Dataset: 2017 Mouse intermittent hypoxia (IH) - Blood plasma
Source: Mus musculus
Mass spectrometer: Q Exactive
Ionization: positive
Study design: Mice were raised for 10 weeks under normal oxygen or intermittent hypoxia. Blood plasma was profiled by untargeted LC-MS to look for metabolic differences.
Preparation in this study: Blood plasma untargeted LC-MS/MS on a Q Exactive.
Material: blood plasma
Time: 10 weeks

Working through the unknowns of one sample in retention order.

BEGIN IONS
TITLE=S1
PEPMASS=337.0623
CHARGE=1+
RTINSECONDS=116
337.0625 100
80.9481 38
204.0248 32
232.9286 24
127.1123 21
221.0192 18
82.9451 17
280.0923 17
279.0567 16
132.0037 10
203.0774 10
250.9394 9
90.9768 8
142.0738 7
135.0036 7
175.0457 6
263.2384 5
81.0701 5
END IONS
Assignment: Fragments with one fitting formula: 127.1123 C8H15O+, 81.0701 C6H9+. No confident formula. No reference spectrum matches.

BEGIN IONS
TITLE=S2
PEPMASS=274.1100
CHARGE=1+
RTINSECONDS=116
116.0710 100 C5H10NO2+ loss of C7H10O2S
70.0655 24 C4H8N+
104.0531 23 C4H10NS+ loss of C8H10O4
105.0703 16 C8H9+ loss of C4H11NO4S
151.0753 16 C9H11O2+ loss of C3H9NO2S
210.9514 15
91.0543 12 C7H7+ loss of C5H13NO4S
80.9481 12
197.0820 12 C10H13O4+ loss of C2H7NS
232.9284 11
179.0708 9 C10H11O3+ loss of C2H9NOS
133.0651 9 C9H9O+ loss of C3H11NO3S
84.9599 5
250.9387 5
215.9718 5
137.0605 4
90.9768 3
119.0497 3
END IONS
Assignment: Best ion formula, uncertain: C12H20NO4S+. This scan alone may not settle the call. (p = 0.69)

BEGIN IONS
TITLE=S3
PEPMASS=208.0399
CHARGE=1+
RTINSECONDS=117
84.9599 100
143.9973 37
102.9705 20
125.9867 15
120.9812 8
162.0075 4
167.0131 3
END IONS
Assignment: Probably not a sample metabolite as such: calcium adduct ion, CaC7H10N3O2+. (p = 0.80)

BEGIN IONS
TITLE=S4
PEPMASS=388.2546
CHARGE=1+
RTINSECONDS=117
89.0598 100 C4H9O2+
133.0865 60 C6H13O3+
371.2276 18 C16H35O9+ loss of NH3
177.1126 17 C8H17O4+
291.9733 16
132.0037 13
301.9940 11
345.9836 10
146.0192 9
321.9830 7
273.9631 7
279.0045 6
166.0867 5 C9H12NO2+
304.9811 4
90.0633 4
112.0998 4
372.2332 3
120.0812 2
END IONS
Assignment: [M+NH4]+ of C16H34O9, probably Octaethylene glycol, OCCOCCOCCOCCOCCOCCOCCOCCO. (p = 0.88).
Chance of each structure for C16H34O9 [M+NH4]+: Octaethylene glycol, OCCOCCOCCOCCOCCOCCOCCOCCO, p=0.88 | none of these, p=0.12

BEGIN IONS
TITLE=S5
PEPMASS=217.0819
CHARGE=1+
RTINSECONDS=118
102.0552 100 C4H8NO2+ loss of C4H5NO3
189.0877 86 C7H13N2O4+ loss of CO
80.9481 34
143.0820 32 C6H11N2O2+ loss of C2H2O3
176.9725 19
217.0822 15 C8H13N2O5+ (precursor)
56.0500 14 C3H6N+ loss of C5H7NO5
58.0656 12 C3H8N+ loss of C5H5NO5
82.9451 11
171.0766 11 C7H11N2O3+ loss of CH2O2
90.9768 10
128.9513 10
190.0913 9
103.0587 6
146.9619 6
149.0126 5
194.9834 5
153.9373 5
END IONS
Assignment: C8H13N2O5+; most likely C8H12N2O5 as [M+H]+. No structure assigned. (p = 0.82).
Chance of each structure: 2-[4-(carboxymethyl)-3-oxopiperazin-1-yl]acetic acid, O=C(O)CN1CCN(CC(=O)O)C(=O)C1 as [M+H]+, p=0.19 | Ethylenediaminetriacetic acid, O=C(O)CNCCN(CC(=O)O)CC(=O)O as [M+H-H2O]+, p=0.07 | none of these, p=0.74

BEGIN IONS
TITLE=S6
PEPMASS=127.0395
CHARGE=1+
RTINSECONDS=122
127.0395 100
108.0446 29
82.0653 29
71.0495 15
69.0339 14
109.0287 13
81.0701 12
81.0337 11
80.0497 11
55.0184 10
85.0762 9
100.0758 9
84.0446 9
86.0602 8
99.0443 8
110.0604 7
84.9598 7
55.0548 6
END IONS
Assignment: Precursor loses H2O to 109.0287, CO to 99.0443, CH2O2 to 81.0337. Fragments with one fitting formula: 71.0495 C4H7O+, 69.0339 C4H5O+, 55.0548 C4H7+, 55.0184 C3H3O+. No confident formula. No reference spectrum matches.

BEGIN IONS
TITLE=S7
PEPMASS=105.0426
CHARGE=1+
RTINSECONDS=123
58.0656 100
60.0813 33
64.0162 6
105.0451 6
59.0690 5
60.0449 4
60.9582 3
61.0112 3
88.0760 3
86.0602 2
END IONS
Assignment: Composition C4H6N2Na+; not identified further. This ion alone may not settle the call.

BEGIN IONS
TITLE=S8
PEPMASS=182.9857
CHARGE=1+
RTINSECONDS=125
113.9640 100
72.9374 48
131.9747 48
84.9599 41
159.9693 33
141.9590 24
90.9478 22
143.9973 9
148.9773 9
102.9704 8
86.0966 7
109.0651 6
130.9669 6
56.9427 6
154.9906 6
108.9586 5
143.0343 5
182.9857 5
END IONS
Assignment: Reads as inorganic or metal-containing ion. (p = 0.80)

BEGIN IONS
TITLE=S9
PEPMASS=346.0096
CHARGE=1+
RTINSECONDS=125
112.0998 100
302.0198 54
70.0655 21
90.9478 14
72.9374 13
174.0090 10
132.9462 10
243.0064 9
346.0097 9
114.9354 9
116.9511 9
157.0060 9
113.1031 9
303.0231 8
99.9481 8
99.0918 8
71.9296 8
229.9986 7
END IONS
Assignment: Probably not a sample metabolite as such: iron adduct ion, FeC10H14N2O8+. (p = 0.67)

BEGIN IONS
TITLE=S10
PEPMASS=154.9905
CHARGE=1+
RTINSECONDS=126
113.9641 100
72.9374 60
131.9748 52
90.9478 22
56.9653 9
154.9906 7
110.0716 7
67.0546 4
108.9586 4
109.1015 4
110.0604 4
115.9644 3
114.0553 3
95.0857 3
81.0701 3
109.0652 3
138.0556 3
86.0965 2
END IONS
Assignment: Reads as inorganic or metal-containing ion. (p = 0.80)

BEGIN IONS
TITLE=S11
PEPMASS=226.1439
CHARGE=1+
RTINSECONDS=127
109.1015 100 C8H13+ loss of C4H7NO3
76.0396 32 C2H6NO2+ loss of C10H14O
123.1172 30 C9H15+ loss of C3H5NO3
84.9599 29
162.0075 22
163.0028 14
163.9405 14
90.9767 14
226.1442 13 C12H20NO3+ (precursor)
81.0701 13 C6H9+ loss of C6H11NO3
161.9697 12
180.1388 12 C11H18NO+ loss of CH2O2
151.1121 10 C10H15O+ loss of C2H5NO2
67.0546 9 C5H7+ loss of C7H13NO3
181.9512 9
143.9973 9
69.0702 8 C5H9+ loss of C7H11NO3
110.1048 8
END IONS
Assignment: C12H20NO3+; most likely C12H19NO3 as [M+H]+. No structure assigned. (p = 0.74)

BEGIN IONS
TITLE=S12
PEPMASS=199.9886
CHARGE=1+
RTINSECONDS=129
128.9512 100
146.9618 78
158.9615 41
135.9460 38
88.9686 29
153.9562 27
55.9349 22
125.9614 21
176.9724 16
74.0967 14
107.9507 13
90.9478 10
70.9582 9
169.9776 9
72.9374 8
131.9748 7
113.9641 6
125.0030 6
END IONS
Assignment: Reads as inorganic or metal-containing ion. (p = 0.80)

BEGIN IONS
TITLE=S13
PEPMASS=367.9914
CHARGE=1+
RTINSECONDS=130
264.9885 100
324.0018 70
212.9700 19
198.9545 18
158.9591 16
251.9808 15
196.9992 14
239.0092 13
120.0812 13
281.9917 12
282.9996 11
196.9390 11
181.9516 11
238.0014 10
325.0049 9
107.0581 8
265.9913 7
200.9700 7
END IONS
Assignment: Probably not a sample metabolite as such: iron adduct ion, FeC9H14NO11+. This scan alone may not settle the call. (p = 0.75)

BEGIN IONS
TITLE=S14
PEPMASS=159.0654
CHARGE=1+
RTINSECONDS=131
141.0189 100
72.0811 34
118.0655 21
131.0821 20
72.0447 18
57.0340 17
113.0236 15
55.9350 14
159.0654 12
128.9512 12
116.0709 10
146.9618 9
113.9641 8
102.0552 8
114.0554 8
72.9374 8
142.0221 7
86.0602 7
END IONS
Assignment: Best ion formula, uncertain: C7H11O4+. May be an in-source fragment. Some main peaks are unassigned, so the spectrum may be mixed.

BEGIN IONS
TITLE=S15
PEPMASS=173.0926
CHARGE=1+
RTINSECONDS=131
145.0976 100 C6H13N2O2+ loss of CO
76.0396 52 C2H6NO2+ loss of C5H7NO
102.0552 45 C4H8NO2+ loss of C3H5NO
71.0859 39 C5H11+ loss of C2H2N2O3
130.0504 32 C5H8NO3+ loss of C2H5N
58.0656 30 C3H8N+ loss of C4H5NO3
99.0806 23 C6H11O+ loss of CH2N2O2
173.0926 16 C7H13N2O3+ (precursor)
86.0966 12 C5H12N+ loss of C2HNO3
86.0602 11 C4H8NO+ loss of C3H5NO2
72.0811 10 C4H10N+ loss of C3H3NO3
99.0918 9 C5H11N2+ loss of C2H2O3
150.0145 9
56.0500 8 C3H6N+ loss of C4H7NO3
147.1133 6
146.1009 6
122.0196 6
149.9407 6
END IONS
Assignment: C7H13N2O3+; most likely C7H12N2O3 as [M+H]+. No structure assigned. Class: Carboxylic acids and derivatives. (p = 0.81).
Chance of each structure for C7H12N2O3 [M+H]+: 2-(4-methyl-2-oxopiperazin-1-yl)acetic acid, CN1CCN(CC(=O)O)C(=O)C1, p=0.09 | 1,4-dimethyl-5-oxopiperazine-2-carboxylic acid, CN1CC(C(=O)O)N(C)CC1=O, p=0.04 | none of these, p=0.87

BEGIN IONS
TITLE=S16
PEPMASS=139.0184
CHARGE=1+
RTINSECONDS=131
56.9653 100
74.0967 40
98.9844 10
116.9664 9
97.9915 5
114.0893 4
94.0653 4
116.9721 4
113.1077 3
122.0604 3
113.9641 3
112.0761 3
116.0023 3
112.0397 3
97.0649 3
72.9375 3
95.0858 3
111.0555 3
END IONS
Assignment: Reads as inorganic or metal-containing ion. This scan alone may not settle the call. (p = 0.78)

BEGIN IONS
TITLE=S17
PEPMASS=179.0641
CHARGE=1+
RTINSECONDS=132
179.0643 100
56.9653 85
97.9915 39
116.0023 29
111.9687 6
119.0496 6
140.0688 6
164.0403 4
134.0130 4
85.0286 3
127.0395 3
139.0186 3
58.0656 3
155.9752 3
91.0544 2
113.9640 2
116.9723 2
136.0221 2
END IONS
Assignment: Best ion formula, uncertain: C9H11N2S+. This spectrum alone may not be enough to confirm it. Some main peaks are unassigned, so the spectrum may be mixed.

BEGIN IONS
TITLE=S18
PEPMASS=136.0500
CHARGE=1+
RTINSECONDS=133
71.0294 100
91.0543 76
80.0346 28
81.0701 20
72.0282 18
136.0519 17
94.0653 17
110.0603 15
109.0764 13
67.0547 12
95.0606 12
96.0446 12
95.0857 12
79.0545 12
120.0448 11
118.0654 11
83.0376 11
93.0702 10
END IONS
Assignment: Fragments with one fitting formula: 91.0543 C7H7+, 81.0701 C6H9+, 67.0547 C5H7+. No confident formula. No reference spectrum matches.

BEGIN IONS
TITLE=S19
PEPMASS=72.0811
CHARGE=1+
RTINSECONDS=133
72.0811 100 C4H10N+ (precursor)
55.0548 66 C4H7+ loss of NH3
57.0578 21
56.0581 3
56.0500 2
END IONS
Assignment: Best ion formula, uncertain: C4H10N+. (p = 0.87)

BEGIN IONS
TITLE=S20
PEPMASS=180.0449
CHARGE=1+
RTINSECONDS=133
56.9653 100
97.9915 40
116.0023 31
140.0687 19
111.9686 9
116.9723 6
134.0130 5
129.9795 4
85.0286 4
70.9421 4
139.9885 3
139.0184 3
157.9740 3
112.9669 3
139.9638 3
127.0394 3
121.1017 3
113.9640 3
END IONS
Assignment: Probably not a sample metabolite as such: calcium adduct ion, CaC6H10N3O+. (p = 0.52)

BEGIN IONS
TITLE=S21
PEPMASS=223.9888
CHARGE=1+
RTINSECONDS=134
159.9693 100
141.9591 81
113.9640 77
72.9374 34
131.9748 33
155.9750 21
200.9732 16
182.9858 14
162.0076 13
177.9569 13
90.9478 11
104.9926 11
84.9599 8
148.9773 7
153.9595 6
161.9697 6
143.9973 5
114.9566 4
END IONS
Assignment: Reads as inorganic or metal-containing ion. (p = 0.80)

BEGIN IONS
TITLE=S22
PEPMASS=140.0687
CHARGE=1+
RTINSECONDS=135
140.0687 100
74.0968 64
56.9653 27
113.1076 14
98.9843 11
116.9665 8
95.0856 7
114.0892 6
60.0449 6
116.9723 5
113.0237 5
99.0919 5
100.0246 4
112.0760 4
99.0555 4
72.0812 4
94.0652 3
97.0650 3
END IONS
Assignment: Best ion formula, uncertain: C5H11NNaO2+. This ion alone may not settle the call. Some main peaks are unassigned, so the spectrum may be mixed.

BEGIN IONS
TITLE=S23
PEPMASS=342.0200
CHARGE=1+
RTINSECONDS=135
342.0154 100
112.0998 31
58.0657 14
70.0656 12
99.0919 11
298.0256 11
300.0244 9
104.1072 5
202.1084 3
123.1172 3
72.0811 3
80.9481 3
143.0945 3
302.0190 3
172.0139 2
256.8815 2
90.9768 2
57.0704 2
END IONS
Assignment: Fragments with one fitting formula: 123.1172 C9H15+, 104.1072 C5H14NO+, 99.0919 C5H11N2+, 72.0811 C4H10N+, 70.0656 C4H8N+, 58.0657 C3H8N+, 57.0704 C4H9+. No confident formula. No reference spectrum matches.

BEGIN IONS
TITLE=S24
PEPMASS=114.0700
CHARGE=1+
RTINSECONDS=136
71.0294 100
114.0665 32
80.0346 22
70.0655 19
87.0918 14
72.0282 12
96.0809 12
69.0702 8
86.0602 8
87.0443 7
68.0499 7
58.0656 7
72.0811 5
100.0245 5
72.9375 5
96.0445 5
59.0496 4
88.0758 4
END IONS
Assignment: No confident formula. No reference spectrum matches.

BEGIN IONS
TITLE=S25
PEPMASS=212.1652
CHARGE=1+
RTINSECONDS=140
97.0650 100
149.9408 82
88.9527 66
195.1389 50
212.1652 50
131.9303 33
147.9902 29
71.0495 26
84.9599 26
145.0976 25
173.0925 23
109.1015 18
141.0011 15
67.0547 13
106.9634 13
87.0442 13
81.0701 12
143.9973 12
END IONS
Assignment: Best ion formula, uncertain: C12H22NO2+. This spectrum alone may not be enough to confirm it. Some main peaks are unassigned, so the spectrum may be mixed.
